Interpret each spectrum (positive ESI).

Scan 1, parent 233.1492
56.0496   151 C3H6N+
57.0336   21
58.0652   40
69.0698   24
72.0806   49 C4H10N+
74.0599   1000 C3H8NO+
84.0441   37
86.0962   338 C5H12N+
101.0707   35
132.1017   219 C6H14NO2+
134.0809   22
187.1439   174 C9H19N2O2+ (loss of CH2O2)
215.1385   65 C10H19N2O3+ (loss of H2O)
233.1489   186 C10H21N2O4+ (precursor)
-> Ion C10H21N2O4+, likely [M+H]+ of C10H20N2O4; structure open. Likely class: Carboxylic acids and derivatives. RT = 1.7 min.
Candidates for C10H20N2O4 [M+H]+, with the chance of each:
- Threonylleucine, CC(C)CC(NC(=O)C(N)C(C)O)C(=O)O: 30%
- Thr-Ile, CCC(C)C(NC(=O)C(N)C(C)O)C(=O)O: 10%
- not listed: 60%

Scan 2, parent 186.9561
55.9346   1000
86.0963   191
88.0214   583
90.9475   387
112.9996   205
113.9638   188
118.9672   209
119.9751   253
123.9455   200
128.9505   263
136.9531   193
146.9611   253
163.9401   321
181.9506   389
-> Likely inorganic or metal-containing ion. RT = 2.0 min

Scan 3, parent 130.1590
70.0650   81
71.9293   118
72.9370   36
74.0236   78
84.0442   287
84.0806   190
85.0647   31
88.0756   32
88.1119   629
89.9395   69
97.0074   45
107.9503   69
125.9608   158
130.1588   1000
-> Ion formula probably C8H20N+. RT = 2.2 min

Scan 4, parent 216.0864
55.0180   69 C3H3O+
70.0650   652 C4H8N+ pyrrolinium (proline/pyrrolidine immonium)
72.0807   47 C4H10N+
73.0282   58 C3H5O2+
101.0228   143 C4H5O3+ (piece *C(=O)CCC(=O)O)
114.0546   120 C5H8NO2+ (piece *N1CCCC1C(=O)O)
114.0661   27
116.0702   204 C5H10NO2+ (piece *N1CCCC1C(=O)O)
124.0753   78 C7H10NO+ (loss of C2H4O4)
152.0706   61 C8H10NO2+ (loss of CH2O2 + H2O)
170.0810   232 C8H12NO3+ (loss of CH2O2)
198.0757   1000 C9H12NO4+ (loss of H2O)
206.9973   26
216.0867   88 C9H14NO5+ (precursor)
-> Likely Succinyl-L-proline, O=C(O)CCC(=O)N1CCCC1C(=O)O (C9H13NO5, [M+H]+). Likely class: Carboxylic acids and derivatives. RT = 2.8 min.
Candidates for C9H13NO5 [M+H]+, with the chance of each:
- Succinyl-L-proline, O=C(O)CCC(=O)N1CCCC1C(=O)O: 78%
- not listed: 22%

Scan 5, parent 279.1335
70.0651   408 C4H8N+
95.0855   93 C7H11+
107.0490   141 C7H7O+
108.0442   102 C6H6NO+
116.0706   975 C5H10NO2+
119.0490   174 C8H7O+
124.0869   150
136.0756   1000 C8H10NO+
146.0596   92 C9H8NO+
149.0231   421 C8H5O3+
150.0576   92
204.0429   88
261.0865   103
279.1322   269 C14H19N2O4+ (precursor)
-> [M+H]+ of C14H18N2O4; probably tyrosyl-proline, NC(Cc1ccc(O)cc1)C(=O)N1CCCC1C(=O)O or a near isomer. RT = 1.5 min.
Candidates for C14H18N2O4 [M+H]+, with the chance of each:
- tyrosyl-proline, NC(Cc1ccc(O)cc1)C(=O)N1CCCC1C(=O)O: 76%
- not listed: 24%

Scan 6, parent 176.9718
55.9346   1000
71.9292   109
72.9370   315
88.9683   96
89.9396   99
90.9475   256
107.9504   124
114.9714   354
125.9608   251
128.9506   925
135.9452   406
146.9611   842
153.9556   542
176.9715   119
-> Likely inorganic or metal-containing ion. RT = 2.8 min

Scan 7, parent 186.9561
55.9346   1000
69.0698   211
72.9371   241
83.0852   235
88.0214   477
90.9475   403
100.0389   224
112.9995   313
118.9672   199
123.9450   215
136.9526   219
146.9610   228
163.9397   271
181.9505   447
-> Likely inorganic or metal-containing ion. RT = 2.8 min

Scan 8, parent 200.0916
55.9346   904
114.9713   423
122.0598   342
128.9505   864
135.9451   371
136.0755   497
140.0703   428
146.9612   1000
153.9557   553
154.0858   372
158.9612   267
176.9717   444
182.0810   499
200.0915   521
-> The ion is C9H14NO4+. A better scan would help confirm this. Some main peaks are unassigned, so the spectrum may be mixed. RT = 1.8 min

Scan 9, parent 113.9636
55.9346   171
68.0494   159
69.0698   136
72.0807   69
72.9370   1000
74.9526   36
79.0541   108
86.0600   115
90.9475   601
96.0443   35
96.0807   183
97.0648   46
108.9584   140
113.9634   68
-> Likely iron adduct ion: FeC2H4NO+. RT = 2.1 min

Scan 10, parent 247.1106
56.0496   514 C3H6N+
61.0107   280 C2H5S+
69.0697   294 C5H9+
70.0651   368 C4H8N+
86.0963   431 C5H12N+
87.0551   369 C3H7N2O+
98.9840   699
104.0526   746 C4H10NS+
110.0237   216 C5H4NO2+
116.0704   1000 C5H10NO2+
141.1019   362 C7H13N2O+
166.0861   234 C9H12NO2+ (loss of CH7NOS)
212.0913   204
247.1100   353 C10H19N2O3S+ (precursor)
-> [M+H]+ of C10H18N2O3S; probably Methionylproline, CSCCC(N)C(=O)N1CCCC1C(=O)O or a near isomer. Likely class: Carboxylic acids and derivatives. RT = 2.0 min.
Candidates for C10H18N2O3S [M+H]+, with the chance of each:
- Methionylproline, CSCCC(N)C(=O)N1CCCC1C(=O)O: 77%
- not listed: 23%

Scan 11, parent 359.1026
61.0107   75 C2H5S+
70.0650   77 C4H8N+
72.0443   211 C3H6NO+
72.0807   188 C4H10N+
86.0962   248 C5H12N+
88.0214   161 C3H6NS+
99.0550   95 C4H7N2O+
130.0498   124 C5H8NO3+
132.0476   165 C5H10NOS+ (piece *CCC(=O)NCCS)
142.0860   135 C7H12NO2+
147.0762   235 C5H11N2O3+
159.0583   106 C6H11N2OS+
261.1263   1000 C11H21N2O3S+ (piece *CC(C)(C)C(O)C(=O)NCCC(=O)NCCS)
359.1025   82 C11H24N2O7PS+ (precursor)
-> Likely Phosphopantetheine, CC(C)(COP(=O)(O)O)C(O)C(=O)NCCC(=O)NCCS (C11H23N2O7PS, [M+H]+). RT = 2.3 min.
Candidates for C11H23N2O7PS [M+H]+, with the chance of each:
- Phosphopantetheine, CC(C)(COP(=O)(O)O)C(O)C(=O)NCCC(=O)NCCS: 77%
- not listed: 23%

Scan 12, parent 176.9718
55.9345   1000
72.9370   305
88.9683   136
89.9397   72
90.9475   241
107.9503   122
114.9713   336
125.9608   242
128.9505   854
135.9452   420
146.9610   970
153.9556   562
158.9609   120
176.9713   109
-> Likely inorganic or metal-containing ion. RT = 2.0 min

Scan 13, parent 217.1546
55.0544   159 C4H7+
56.0496   205 C3H6N+
57.0336   26
72.0807   989 C4H10N+
82.0649   58 C5H8N+
83.0490   40
100.0755   423 C5H10NO+
101.0601   36
118.0862   185 C5H12NO2+ (loss of C5H9NO)
154.1223   480 C9H16NO+ (loss of CH5NO2)
156.0882   26
189.0689   46
200.1277   1000 C10H18NO3+ (loss of NH3)
217.1542   351 C10H21N2O3+ (precursor)
-> Tentatively 2-(5-aminopentanoylamino)-3-methylbutanoic acid, CC(C)C(NC(=O)CCCCN)C(=O)O (C10H20N2O3, [M+H]+). RT = 2.0 min.
Candidates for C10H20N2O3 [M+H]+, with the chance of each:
- 2-(5-aminopentanoylamino)-3-methylbutanoic acid, CC(C)C(NC(=O)CCCCN)C(=O)O: 62%
- 2-(5-aminopentanoylamino)pentanoic acid, CCCC(NC(=O)CCCCN)C(=O)O: 5%
- not listed: 33%

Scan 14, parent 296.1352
57.0338   21
82.9045   22
84.0809   32
86.9691   21
97.0286   23
120.0808   194 C8H10N+
121.0840   91
126.0832   22
137.0457   1000 C5H5N4O+
148.0610   23
164.0929   52 C7H10N5+
222.9087   20
251.0764   101 C10H11N4O4+ (loss of C2H7N)
-> Ion C12H18N5O4+, likely [M+H]+ of C12H17N5O4; structure open. RT = 1.7 min

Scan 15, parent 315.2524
55.0544   131 C4H7+
69.0697   338 C5H9+
79.0540   120 C6H7+
81.0697   254 C6H9+
83.0489   136 C5H7O+
93.0697   222 C7H9+
95.0855   139 C7H11+
97.1008   132 C7H13+
114.0660   473
121.1010   447 C9H13+
130.0651   124
139.1112   542 C9H15O+
203.1276   1000 C10H19O4+
259.1894   377 C14H27O4+ (piece *OC(=O)CCCCCCCCC(=O)OCCCC)
-> Likely Dibutyl sebacate, CCCCOC(=O)CCCCCCCCC(=O)OCCCC (C18H34O4, [M+H]+). Likely class: Fatty Acyls. RT = 2.5 min.
Candidates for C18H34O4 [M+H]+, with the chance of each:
- Dibutyl sebacate, CCCCOC(=O)CCCCCCCCC(=O)OCCCC: 90%
- not listed: 10%

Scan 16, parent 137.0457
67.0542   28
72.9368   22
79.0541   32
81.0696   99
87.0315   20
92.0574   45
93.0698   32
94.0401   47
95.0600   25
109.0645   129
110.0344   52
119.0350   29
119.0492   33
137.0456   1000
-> The ion is C5H5N4O+. RT = 2.4 min

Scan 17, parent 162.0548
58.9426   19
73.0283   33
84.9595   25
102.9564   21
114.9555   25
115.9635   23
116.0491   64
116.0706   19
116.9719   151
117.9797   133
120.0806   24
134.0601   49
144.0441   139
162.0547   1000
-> Ion C9H8NO2+, likely [M+H]+ of C9H7NO2; structure open. RT = 1.8 min

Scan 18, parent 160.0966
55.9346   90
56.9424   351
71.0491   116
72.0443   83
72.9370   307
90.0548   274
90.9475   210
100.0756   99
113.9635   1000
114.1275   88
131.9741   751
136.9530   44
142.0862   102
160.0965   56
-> Ion C7H14NO3+, likely [M+H]+ of C7H13NO3; structure open. Some main peaks are unassigned, so the spectrum may be mixed. RT = 2.2 min

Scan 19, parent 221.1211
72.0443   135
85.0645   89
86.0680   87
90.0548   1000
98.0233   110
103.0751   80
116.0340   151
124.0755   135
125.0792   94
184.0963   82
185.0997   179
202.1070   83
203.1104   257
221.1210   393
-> Likely pantothenic acid, CC(C)(CO)C(O)C(=O)NCCC(=O)O (C9H17NO5, [M+H]+). The selected precursor is its M+1 isotope peak. RT = 2.2 min

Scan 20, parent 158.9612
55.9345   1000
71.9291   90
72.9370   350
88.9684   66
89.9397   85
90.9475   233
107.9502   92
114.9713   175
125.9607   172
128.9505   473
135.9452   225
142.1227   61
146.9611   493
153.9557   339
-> Likely inorganic or metal-containing ion. RT = 2.1 min

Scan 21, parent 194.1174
58.0652   200 C3H8N+
102.0549   32 C4H8NO2+ (loss of C7H8)
106.0357   40
107.0488   161 C7H7O+ (loss of C4H9NO)
119.9594   33
120.0807   62 C8H10N+ (loss of C3H6O2)
132.1667   34
135.0437   766 C8H7O2+ (loss of C3H9N)
148.1120   90 C10H14N+ (loss of CH2O2)
149.0599   80 C9H9O2+ (loss of C2H7N)
160.1504   37
165.0639   77
170.9725   57
194.1171   1000 C11H16NO2+ (precursor)
-> Tentatively (4-carboxyphenyl)methyl-trimethylazanium, C[N+](C)(C)Cc1ccc(C(=O)O)cc1 (C11H16NO2, [M]+). RT = 2.6 min.
Candidates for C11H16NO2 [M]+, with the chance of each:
- (4-carboxyphenyl)methyl-trimethylazanium, C[N+](C)(C)Cc1ccc(C(=O)O)cc1: 54%
- (3-carboxyphenyl)methyl-trimethylazanium, C[N+](C)(C)Cc1cccc(C(=O)O)c1: 6%
- not listed: 40%

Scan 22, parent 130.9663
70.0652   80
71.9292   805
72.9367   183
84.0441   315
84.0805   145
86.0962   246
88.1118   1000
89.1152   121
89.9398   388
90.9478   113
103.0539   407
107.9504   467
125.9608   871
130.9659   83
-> Likely iron adduct ion: FeC2H5NO2+. RT = 2.7 min

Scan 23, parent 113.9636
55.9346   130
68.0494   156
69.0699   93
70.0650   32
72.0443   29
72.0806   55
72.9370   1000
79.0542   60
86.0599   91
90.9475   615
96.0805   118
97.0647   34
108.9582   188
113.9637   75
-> Likely iron adduct ion: FeC2H4NO+. RT = 1.4 min

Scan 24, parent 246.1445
69.0698   619 C5H9+
85.0394   236 C3H5N2O+
86.0963   764 C5H12N+
87.0551   825 C3H7N2O+
98.0234   293 C4H4NO2+
110.0234   559 C5H4NO2+
113.1069   395 C6H13N2+
132.1017   193 C6H14NO2+
141.1019   784 C7H13N2O+
166.0859   840 C9H12NO2+ (loss of CH8N2O2)
187.1074   561 C8H15N2O3+ (loss of C2H5NO)
200.1400   283 C9H18N3O2+ (loss of CH2O2)
212.0912   1000
229.1175   672 C10H17N2O4+ (loss of NH3)
-> Ion C10H20N3O4+, likely [M+H]+ of C10H19N3O4; structure open. RT = 1.8 min.
Candidates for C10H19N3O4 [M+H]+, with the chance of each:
- Asparaginyl-Isoleucine, CCC(C)C(NC(=O)C(N)CC(N)=O)C(=O)O: 18%
- Asn-Leu, CC(C)CC(NC(=O)C(N)CC(N)=O)C(=O)O: 4%
- not listed: 78%

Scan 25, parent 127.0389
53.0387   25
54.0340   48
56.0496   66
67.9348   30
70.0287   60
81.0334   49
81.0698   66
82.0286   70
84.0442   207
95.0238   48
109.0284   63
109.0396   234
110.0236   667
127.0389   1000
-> The ion is C6H7O3+. RT = 1.5 min

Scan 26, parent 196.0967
59.0493   90 C3H7O+
80.0494   154 C5H6N+
89.0595   76 C4H9O2+
91.0664   101
96.0443   560 C5H6NO+
119.0488   240 C8H7O+ (loss of C2H7NO2)
131.9503   57
136.0754   1000 C8H10NO+ tyrosine immonium
137.0595   552 C8H9O2+ (loss of C2H5NO)
147.0434   69 C9H7O2+ (loss of CH7NO)
149.9613   85
150.0545   89 C8H8NO2+ (loss of C2H6O)
179.0695   250 C10H11O3+ (loss of NH3)
196.0965   594 C10H14NO3+ (precursor)
-> Likely Tyrosine methyl ester, COC(=O)C(N)Cc1ccc(O)cc1 (C10H13NO3, [M+H]+). RT = 2.0 min.
Candidates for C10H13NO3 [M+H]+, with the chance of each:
- Tyrosine methyl ester, COC(=O)C(N)Cc1ccc(O)cc1: 85%
- not listed: 15%

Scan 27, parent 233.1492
56.0496   142 C3H6N+
57.0336   28
58.0653   34
74.0599   1000 C3H8NO+
84.0443   32
86.0962   238 C5H12N+
101.0708   19
132.1016   206 C6H14NO2+
142.1227   15
169.1334   17
187.1436   121 C9H19N2O2+ (loss of CH2O2)
215.1387   63 C10H19N2O3+ (loss of H2O)
233.1489   166 C10H21N2O4+ (precursor)
-> Ion C10H21N2O4+, likely [M+H]+ of C10H20N2O4; structure open. RT = 2.1 min.
Candidates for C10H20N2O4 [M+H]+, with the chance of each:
- Threonylleucine, CC(C)CC(NC(=O)C(N)C(C)O)C(=O)O: 30%
- Thr-Ile, CCC(C)C(NC(=O)C(N)C(C)O)C(=O)O: 10%
- not listed: 60%

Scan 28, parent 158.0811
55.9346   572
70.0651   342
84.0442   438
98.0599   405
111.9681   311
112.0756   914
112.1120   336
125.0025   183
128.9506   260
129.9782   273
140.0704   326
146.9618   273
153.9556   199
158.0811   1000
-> The ion is C7H12NO3+. RT = 2.0 min

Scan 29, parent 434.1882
70.0651   49 C4H8N+
72.0807   198 C4H10N+
84.0805   77 C5H10N+
85.1006   53 C6H13+
86.0963   75 C5H12N+
107.9935   52 C2H6NS2+
112.0393   78 C5H6NO2+
112.1118   112 C7H14N+
127.0863   215 C6H11N2O+
159.0587   79 C6H11N2OS+
169.0972   215 C8H13N2O2+
201.0679   180
323.1570   65 C12H27N4O2S2+
434.1879   1000 C17H32N5O4S2+ (precursor)
-> Ion formula probably C17H32N5O4S2+. RT = 2.1 min

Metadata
Species: Mus musculus
Mass spectrometer: Q Exactive
This injection: extract: 70% methanol; material: feces
Study: BAAT knockout mouse metabolome
